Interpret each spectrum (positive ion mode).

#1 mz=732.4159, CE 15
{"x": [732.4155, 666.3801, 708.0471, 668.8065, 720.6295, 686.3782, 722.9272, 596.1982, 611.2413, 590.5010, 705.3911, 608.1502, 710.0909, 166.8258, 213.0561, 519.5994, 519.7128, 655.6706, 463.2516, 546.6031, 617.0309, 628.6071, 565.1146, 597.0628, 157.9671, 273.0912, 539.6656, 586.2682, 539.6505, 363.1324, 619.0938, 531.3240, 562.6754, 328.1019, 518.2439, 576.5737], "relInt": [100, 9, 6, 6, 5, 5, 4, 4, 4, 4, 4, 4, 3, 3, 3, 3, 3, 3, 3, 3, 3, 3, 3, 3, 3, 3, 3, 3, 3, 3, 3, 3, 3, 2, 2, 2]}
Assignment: Likely multiply charged ion. This ion alone may not settle the call. The spectrum may be mixed. Retention time: 7.8 min.

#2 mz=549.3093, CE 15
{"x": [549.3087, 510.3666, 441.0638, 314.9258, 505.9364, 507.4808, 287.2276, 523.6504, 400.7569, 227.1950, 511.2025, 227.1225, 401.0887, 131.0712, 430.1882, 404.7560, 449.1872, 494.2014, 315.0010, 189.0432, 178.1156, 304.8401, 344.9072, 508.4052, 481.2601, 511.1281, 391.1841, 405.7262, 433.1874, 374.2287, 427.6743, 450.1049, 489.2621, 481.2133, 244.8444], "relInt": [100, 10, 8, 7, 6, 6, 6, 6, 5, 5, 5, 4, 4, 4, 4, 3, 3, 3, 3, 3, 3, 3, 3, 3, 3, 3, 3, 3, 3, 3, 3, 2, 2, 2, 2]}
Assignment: Likely multiply charged ion. This ion alone may not settle the call. The spectrum may be mixed. Retention time: 8.2 min.

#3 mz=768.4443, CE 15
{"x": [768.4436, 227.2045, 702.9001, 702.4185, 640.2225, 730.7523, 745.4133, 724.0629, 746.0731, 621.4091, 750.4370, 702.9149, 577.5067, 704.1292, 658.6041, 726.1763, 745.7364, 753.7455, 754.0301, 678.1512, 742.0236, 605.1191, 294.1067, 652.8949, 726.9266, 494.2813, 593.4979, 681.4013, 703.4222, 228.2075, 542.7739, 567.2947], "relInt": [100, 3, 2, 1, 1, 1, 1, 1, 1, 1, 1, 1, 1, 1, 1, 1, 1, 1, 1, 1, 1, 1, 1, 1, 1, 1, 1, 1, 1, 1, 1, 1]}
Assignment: Likely multiply charged ion. This ion alone may not settle the call. The spectrum may be mixed. Retention time: 8.3 min.

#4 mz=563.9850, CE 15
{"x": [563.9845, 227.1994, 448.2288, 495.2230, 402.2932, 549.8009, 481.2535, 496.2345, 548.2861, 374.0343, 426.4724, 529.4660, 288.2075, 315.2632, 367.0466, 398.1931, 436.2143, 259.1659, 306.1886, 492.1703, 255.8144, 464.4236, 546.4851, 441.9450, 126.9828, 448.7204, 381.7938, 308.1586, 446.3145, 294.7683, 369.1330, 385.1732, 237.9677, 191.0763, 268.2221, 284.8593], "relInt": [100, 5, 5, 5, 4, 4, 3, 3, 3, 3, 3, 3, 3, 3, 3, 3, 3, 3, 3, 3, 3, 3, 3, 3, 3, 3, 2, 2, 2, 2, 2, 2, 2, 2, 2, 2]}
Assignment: Likely multiply charged ion. This ion alone may not settle the call. The spectrum may be mixed. Retention time: 8.3 min.

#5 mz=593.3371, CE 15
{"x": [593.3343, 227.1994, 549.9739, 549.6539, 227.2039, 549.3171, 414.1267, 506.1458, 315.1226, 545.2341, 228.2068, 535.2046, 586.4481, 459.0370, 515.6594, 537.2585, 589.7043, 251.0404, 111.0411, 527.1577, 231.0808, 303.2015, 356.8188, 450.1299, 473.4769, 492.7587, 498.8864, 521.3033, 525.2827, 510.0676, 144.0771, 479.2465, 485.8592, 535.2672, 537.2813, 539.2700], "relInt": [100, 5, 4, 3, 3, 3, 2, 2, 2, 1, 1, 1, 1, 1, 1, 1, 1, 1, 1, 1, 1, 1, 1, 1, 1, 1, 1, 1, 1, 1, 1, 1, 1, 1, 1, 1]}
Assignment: Likely multiply charged ion. This ion alone may not settle the call. The spectrum may be mixed. Retention time: 8.3 min.

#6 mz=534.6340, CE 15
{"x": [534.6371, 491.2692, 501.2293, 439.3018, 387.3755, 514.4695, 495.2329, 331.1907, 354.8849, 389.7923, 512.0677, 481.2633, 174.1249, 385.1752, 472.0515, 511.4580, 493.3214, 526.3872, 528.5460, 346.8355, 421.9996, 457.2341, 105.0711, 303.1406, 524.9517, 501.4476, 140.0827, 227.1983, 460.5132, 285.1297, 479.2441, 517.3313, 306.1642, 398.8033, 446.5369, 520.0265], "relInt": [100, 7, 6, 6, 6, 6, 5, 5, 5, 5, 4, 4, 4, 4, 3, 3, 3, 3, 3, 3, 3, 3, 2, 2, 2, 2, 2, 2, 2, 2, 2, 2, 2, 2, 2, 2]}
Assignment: Likely multiply charged ion. This ion alone may not settle the call. The spectrum may be mixed. Retention time: 8.3 min.

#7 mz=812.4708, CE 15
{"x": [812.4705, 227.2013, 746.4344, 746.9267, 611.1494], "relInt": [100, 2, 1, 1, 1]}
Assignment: Likely multiply charged ion. This ion alone may not settle the call. The spectrum may be mixed. Retention time: 8.3 min.

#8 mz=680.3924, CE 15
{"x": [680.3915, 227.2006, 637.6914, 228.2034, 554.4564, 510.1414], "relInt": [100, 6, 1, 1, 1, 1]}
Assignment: Likely multiply charged ion. This ion alone may not settle the call. The spectrum may be mixed. Retention time: 8.3 min.

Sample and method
Instrument: Waters SYNAPT G2-S
